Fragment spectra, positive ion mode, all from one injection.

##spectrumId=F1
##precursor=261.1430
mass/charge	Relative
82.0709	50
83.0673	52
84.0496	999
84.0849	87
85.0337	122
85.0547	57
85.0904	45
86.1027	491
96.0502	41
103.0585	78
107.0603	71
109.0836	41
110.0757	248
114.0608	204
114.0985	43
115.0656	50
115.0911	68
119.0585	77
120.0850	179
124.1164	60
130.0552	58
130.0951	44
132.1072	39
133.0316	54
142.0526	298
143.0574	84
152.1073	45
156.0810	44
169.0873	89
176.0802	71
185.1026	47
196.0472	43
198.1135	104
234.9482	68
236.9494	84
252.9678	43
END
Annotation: Best ion formula, uncertain: C11H21N2O5+. Some main peaks are unassigned, so the spectrum may be mixed. Elutes at 2.3 min.

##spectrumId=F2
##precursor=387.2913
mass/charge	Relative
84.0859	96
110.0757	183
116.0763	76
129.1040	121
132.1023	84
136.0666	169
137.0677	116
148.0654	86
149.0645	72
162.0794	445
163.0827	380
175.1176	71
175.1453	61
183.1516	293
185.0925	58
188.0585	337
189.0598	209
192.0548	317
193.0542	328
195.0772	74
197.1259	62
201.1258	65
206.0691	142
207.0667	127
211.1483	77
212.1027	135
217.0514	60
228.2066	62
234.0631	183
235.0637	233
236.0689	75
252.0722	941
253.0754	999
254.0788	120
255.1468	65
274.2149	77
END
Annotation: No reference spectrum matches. No confident formula. Small ions: 132.1023 C6H14NO2+. Elutes at 2.4 min.

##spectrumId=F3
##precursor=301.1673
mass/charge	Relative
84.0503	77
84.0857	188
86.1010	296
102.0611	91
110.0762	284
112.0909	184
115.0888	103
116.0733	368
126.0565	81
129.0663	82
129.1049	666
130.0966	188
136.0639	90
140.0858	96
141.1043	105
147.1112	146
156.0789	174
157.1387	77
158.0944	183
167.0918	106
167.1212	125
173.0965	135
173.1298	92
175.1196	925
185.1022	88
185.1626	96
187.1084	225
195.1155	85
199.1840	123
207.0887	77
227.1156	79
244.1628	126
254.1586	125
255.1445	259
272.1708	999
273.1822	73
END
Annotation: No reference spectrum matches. No confident formula. Small ions: 130.0966 C5H12N3O+. Elutes at 2.4 min.

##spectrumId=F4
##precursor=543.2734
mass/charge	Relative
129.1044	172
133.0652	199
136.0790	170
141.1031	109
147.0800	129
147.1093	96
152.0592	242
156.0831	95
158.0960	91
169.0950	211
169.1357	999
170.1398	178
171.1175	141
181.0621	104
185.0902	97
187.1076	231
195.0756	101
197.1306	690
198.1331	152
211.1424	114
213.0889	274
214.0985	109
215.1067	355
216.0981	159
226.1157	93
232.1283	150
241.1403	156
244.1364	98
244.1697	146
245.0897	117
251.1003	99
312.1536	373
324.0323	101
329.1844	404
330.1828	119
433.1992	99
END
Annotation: Ion C23H39N6O9+, likely [M+H]+ of C23H38N6O9; structure open. Class: Polypeptides. This scan alone may not settle the call. Confidence 0.89. Elutes at 2.4 min.
Peak assignments: 244.1697: C16H22NO+ | 232.1283: C9H18N3O4+ | 216.0981: C8H14N3O4+ | 215.1067: C14H15O2+ | 213.0889: C10H9N6+ | 211.1424: C9H17N5O+• | 195.0756: C9H11N2O3+ | 187.1076: C8H15N2O3+ | 171.1175: C13H15+ | 169.0950: C6H11N5O+• | 158.0960: C11H12N+ | 147.0800: C10H11O+ | 141.1031: C7H13N2O+ | 133.0652: C9H9O+

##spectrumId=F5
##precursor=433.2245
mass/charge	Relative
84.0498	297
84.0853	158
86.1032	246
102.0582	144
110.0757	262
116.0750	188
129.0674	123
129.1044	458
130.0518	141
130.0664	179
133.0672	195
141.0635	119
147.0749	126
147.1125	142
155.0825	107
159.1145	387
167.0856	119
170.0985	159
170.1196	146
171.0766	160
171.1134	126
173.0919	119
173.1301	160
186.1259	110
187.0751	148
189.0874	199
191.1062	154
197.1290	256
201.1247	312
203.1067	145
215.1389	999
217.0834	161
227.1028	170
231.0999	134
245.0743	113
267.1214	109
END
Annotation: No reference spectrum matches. No confident formula. Small ions: 173.0919 C7H13N2O3+, 147.1125 C6H15N2O2+. Elutes at 2.4 min.

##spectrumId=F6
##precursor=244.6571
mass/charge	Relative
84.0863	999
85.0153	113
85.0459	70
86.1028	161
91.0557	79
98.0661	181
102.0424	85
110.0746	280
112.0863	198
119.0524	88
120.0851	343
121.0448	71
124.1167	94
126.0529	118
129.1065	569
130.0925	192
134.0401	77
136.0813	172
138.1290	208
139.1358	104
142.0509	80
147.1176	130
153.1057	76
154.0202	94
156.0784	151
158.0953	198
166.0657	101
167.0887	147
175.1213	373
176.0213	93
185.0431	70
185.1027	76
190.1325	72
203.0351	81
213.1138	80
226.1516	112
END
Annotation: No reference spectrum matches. No confident formula. Elutes at 2.4 min.

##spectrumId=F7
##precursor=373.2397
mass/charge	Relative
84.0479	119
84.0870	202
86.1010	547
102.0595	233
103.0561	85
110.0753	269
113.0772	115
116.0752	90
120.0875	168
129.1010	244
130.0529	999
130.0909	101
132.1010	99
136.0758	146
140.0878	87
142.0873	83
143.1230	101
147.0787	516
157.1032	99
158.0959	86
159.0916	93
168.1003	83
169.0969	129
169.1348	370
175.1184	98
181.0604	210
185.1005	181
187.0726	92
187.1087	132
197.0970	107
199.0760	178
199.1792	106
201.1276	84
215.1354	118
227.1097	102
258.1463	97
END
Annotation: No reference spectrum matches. No confident formula. Small ions: 159.0916 C10H11N2+, 158.0959 C11H12N+, 136.0758 C8H10NO+. Elutes at 2.4 min.

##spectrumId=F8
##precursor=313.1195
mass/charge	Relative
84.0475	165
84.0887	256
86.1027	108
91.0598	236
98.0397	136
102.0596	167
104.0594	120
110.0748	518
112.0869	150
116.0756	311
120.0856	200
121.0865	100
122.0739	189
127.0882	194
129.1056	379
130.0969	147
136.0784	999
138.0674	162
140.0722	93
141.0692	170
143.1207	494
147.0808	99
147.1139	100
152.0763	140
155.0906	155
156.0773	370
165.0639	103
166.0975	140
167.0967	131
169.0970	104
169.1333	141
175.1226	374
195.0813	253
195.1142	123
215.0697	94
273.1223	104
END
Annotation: Best ion formula, uncertain: C14H21N2O4S+. This scan alone may not settle the call. Elutes at 2.4 min.

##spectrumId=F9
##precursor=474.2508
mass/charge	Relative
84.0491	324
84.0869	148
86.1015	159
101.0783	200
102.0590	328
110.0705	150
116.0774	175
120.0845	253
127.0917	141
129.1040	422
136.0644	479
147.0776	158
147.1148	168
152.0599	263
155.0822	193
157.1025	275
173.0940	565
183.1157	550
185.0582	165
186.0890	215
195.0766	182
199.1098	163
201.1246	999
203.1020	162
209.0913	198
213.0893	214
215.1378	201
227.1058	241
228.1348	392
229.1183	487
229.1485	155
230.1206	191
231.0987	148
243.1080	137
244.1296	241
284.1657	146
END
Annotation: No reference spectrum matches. No confident formula. Small ions: 110.0705 C5H8N3+. Commonly read as 110.0705 (histidine immonium), though other structures fit. Elutes at 2.4 min.

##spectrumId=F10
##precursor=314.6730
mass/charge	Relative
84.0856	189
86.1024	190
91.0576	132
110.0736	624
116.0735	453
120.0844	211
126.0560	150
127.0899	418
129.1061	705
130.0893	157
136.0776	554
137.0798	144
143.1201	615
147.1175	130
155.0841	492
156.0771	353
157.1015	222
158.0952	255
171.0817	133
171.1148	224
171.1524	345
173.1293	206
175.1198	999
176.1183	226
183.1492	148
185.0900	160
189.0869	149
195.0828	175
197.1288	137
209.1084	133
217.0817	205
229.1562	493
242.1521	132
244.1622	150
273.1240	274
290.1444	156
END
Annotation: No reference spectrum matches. No confident formula. Elutes at 2.4 min.

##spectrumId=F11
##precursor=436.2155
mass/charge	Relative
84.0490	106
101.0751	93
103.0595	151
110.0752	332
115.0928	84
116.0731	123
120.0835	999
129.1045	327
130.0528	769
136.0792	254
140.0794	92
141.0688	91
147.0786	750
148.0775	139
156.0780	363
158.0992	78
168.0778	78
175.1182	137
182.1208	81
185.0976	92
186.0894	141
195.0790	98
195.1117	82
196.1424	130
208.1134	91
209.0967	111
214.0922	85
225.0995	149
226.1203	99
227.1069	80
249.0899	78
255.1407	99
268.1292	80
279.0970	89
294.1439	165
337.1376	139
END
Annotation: Ion C20H30N5O6+, likely [M+H]+ of C20H29N5O6; structure open. Confidence 0.76. Elutes at 2.5 min.
Peak assignments: 294.1439: C14H20N3O4+ | 279.0970: C13H15N2O5+ | 268.1292: C12H18N3O4+ | 249.0899: C17H13O2+ | 227.1069: C15H15O2+ | 214.0922: C7H12N5O3+ | 209.0967: C15H13O+ | 175.1182: C6H15N4O2+ | 147.0786: C8H9N3+• | 130.0528: C8H6N2+•
Chance of each structure for C20H29N5O6 [M+H]+: CC(NC(=O)C(N)Cc1ccccc1)C(=O)NC(C)C(=O)NC(CCC(N)=O)C(=O)O (in silico): 0.04 | NC(=O)CCCC(NC(=O)C(N)Cc1ccccc1)C(=O)NC(CCC(N)=O)C(=O)O (in silico): 0.04 | CC(N)C(=O)NC(C)C(=O)NC(Cc1ccccc1)C(=O)NC(CCC(N)=O)C(=O)O (in silico): 0.04 | something else: 0.88

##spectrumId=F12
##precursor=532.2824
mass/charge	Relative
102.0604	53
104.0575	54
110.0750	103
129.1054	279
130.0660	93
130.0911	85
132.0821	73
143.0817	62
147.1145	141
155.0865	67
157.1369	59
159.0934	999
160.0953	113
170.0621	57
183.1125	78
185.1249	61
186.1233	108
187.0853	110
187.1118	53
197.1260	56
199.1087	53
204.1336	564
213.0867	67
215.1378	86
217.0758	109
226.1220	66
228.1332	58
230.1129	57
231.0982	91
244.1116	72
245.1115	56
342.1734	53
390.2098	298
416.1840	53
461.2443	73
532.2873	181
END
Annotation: Ion formula C25H38N7O6+; adduct and structure open. Some main peaks are unassigned, so the spectrum may be mixed. Elutes at 2.5 min.

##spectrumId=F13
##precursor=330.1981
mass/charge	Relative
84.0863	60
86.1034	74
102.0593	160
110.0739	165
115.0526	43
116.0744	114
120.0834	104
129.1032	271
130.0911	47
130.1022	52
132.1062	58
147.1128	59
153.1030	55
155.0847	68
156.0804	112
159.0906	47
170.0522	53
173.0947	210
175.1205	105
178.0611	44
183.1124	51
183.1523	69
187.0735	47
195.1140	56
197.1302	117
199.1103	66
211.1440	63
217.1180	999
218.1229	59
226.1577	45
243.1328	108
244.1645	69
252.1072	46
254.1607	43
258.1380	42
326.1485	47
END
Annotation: Best ion formula, uncertain: C15H28N3O5+. This scan alone may not settle the call. Confidence 0.62. Elutes at 2.5 min.
Peak assignments: 244.1645: C11H22N3O3+ | 243.1328: C11H19N2O4+ | 217.1180: C9H17N2O4+ | 211.1440: C11H19N2O2+ | 183.1124: C9H15N2O2+ | 178.0611: C8H8N3O2+ | 173.0947: C10H11N3+• | 156.0804: C11H10N+ | 155.0847: C12H11+ | 153.1030: C8H13N2O+ | 147.1128: C6H15N2O2+ | 129.1032: C6H13N2O+
Chance of each structure for C15H27N3O5 [M+H]+: Ile-Thr-Pro, CCC(C)C(N)C(=O)NC(C(=O)N1CCCC1C(=O)O)C(C)O: 0.09 | Ile-Pro-Thr, CCC(C)C(N)C(=O)N1CCCC1C(=O)NC(C(=O)O)C(C)O: 0.09 | Leu-Thr-Pro, CC(C)CC(N)C(=O)NC(C(=O)N1CCCC1C(=O)O)C(C)O: 0.05 | Leu-Pro-Thr, CC(C)CC(N)C(=O)N1CCCC1C(=O)NC(C(=O)O)C(C)O: 0.05 | something else: 0.72

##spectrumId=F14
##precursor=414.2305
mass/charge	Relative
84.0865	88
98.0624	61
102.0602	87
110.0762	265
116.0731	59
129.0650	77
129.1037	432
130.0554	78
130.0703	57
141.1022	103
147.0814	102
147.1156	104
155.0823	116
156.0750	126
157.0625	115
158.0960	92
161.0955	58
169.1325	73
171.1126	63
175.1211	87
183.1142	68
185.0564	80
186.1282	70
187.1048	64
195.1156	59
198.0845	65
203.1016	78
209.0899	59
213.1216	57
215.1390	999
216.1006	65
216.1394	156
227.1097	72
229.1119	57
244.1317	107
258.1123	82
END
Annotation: Ion C18H32N5O6+, likely [M+H]+ of C18H31N5O6; structure open. This scan alone may not settle the call. Confidence 0.72. Elutes at 2.5 min.
Peak assignments: 258.1123: C15H16NO3+ | 215.1390: C10H19N2O3+ | 186.1282: C13H16N+ | 185.0564: C7H9N2O4+ | 171.1126: C8H15N2O2+ | 161.0955: C11H13O+ | 158.0960: C11H12N+ | 157.0625: C9H7N3+• | 155.0823: C7H11N2O2+ | 147.0814: C10H11O+ | 141.1022: C7H13N2O+ | 129.0650: C5H9N2O2+
Chance of each structure for C18H31N5O6 [M+H]+: CC(NC(=O)C(N)CCC(N)=O)C(=O)N1CCCC1C(=O)NC(C(=O)O)C(C)C (in silico): 0.06 | CC(N)C(=O)NC(CCC(N)=O)C(=O)N1CCCC1C(=O)NC(C(=O)O)C(C)C (in silico): 0.04 | something else: 0.90

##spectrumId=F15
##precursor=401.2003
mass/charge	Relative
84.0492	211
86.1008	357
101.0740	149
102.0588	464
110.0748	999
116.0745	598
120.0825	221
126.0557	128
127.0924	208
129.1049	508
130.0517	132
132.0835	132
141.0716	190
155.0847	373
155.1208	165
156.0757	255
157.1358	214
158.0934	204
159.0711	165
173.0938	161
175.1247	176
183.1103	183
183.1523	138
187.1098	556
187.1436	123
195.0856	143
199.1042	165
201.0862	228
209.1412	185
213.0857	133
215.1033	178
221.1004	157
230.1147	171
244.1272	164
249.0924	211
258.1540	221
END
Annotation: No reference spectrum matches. No confident formula. Small ions: 155.0847 C12H11+, 126.0557 C6H8NO2+. Elutes at 2.5 min.

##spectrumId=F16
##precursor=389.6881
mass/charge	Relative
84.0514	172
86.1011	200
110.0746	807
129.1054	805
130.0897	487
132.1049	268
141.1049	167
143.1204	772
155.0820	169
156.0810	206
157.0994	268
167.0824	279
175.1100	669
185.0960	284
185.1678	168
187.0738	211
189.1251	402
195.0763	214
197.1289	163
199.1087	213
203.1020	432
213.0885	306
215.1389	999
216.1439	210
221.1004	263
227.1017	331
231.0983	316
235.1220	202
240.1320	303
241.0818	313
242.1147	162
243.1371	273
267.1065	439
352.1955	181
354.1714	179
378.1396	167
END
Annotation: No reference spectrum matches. No confident formula. Small ions: 156.0810 C11H10N+. Elutes at 2.5 min.

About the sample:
Source: Mus musculus
Mass spectrometer: maXis 4G
Extract: methanol-water (7:3)
Material: duodenum
Treatment: PLT bile acid gavage
Data set: Bile acids gavage experiment
